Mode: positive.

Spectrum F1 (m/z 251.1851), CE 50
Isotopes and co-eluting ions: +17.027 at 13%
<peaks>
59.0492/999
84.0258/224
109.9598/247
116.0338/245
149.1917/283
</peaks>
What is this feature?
The ion is C12H27O5+. This scan alone may not settle the call. Much of the strong signal is not assigned to this ion. RT 85 s.

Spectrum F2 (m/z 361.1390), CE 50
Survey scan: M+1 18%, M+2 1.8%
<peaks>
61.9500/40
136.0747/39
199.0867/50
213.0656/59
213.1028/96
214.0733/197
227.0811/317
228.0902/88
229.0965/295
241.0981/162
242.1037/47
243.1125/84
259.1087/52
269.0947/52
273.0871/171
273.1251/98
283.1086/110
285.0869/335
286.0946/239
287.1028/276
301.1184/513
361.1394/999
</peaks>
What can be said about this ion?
C18H21N2O6+; most likely C18H20N2O6 as [M+H]+. No structure assigned. RT 85 s.
Annotated peaks: 136.0747 C8H10NO+ | 199.0867 C12H11N2O+ | 213.0656 C12H9N2O2+ | 213.1028 C13H13N2O+ | 214.0733 C12H10N2O2+• | 227.0811 C13H11N2O2+ | 228.0902 C13H12N2O2+• | 229.0965 C13H13N2O2+ | 243.1125 C14H15N2O2+ | 273.0871 C14H13N2O4+ | 285.0869 C15H13N2O4+ | 286.0946 C15H14N2O4+• | 287.1028 C15H15N2O4+ | 301.1184 C16H17N2O4+ | 361.1394 C18H21N2O6+ (precursor)

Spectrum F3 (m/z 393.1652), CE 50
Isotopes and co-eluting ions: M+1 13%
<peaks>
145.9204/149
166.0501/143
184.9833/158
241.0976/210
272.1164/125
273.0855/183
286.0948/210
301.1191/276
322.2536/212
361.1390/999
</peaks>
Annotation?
Tentative composition C19H25N2O7+. This scan alone may not settle the call. RT 84 s.
Annotated peaks: 166.0501 C8H8NO3+ | 241.0976 C14H13N2O2+ | 272.1164 C15H16N2O3+• | 286.0948 C15H14N2O4+• | 301.1191 C16H17N2O4+ | 361.1390 C18H21N2O6+

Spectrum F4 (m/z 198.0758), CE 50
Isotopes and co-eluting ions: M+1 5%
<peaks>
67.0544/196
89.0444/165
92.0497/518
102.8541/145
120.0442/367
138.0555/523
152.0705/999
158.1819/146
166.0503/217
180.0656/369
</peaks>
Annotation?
C9H12NO4+; most likely C9H11NO4 as [M+H]+. No structure assigned. RT 85 s.
Annotated peaks: 67.0544 C5H7+ | 92.0497 C6H6N+ | 120.0442 C7H6NO+ | 138.0555 C7H8NO2+ | 152.0705 C8H10NO2+ | 166.0503 C8H8NO3+ | 180.0656 C9H10NO3+

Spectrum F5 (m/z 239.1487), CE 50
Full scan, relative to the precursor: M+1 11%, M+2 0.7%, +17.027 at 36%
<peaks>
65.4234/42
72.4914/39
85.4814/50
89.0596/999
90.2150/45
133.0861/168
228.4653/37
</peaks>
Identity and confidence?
Tentatively pentaethylene glycol, OCCOCCOCCOCCOCCO or a related isomer (C10H22O6, [M+H]+). This scan alone may not settle the call. RT 85 s.
Possible structures for C10H22O6 [M+H]+ (probability): 0.47 pentaethylene glycol, OCCOCCOCCOCCOCCO | 0.53 other
Annotated peaks: 89.0596 C4H9O2+ | 133.0861 C6H13O3+

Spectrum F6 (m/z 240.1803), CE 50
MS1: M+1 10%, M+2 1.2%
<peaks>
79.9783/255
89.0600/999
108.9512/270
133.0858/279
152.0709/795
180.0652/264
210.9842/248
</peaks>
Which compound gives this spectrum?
Tentative composition C10H26NO5+. This scan alone may not settle the call. Much of the strong signal is not assigned to this ion. RT 85 s.

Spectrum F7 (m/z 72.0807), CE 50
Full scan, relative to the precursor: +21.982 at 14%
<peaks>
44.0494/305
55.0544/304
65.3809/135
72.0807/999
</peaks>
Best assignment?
C4H10N+; most likely C4H9N as [M+H]+. No structure assigned. RT 84 s.
Possible structures for C4H9N [M+H]+ (probability): 0.18 Pyrrolidine, C1CCNC1 | 0.03 butan-1-imine, CCCC=N | 0.79 other
Annotated peaks: 44.0494 C2H6N+ | 55.0544 C4H7+ | 72.0807 C4H10N+ (precursor)

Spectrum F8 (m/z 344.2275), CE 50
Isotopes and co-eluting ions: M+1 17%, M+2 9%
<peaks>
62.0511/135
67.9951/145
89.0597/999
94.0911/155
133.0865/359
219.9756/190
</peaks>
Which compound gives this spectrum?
Tentatively heptaethylene glycol, OCCOCCOCCOCCOCCOCCOCCO (C14H30O8, [M+NH4]+). RT 84 s.
Possible structures for C14H30O8 [M+NH4]+ (probability): 0.66 heptaethylene glycol, OCCOCCOCCOCCOCCOCCOCCO | 0.34 other
Annotated peaks: 89.0597 C4H9O2+ | 133.0865 C6H13O3+

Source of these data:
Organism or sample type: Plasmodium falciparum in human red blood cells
Acquired on: Thermo Orbitrap Exploris 240
Treatment: vehicle (DMSO)
Strain: PfD7-GFP
Health: infected
Time: 8 h
Material: red blood cells
Run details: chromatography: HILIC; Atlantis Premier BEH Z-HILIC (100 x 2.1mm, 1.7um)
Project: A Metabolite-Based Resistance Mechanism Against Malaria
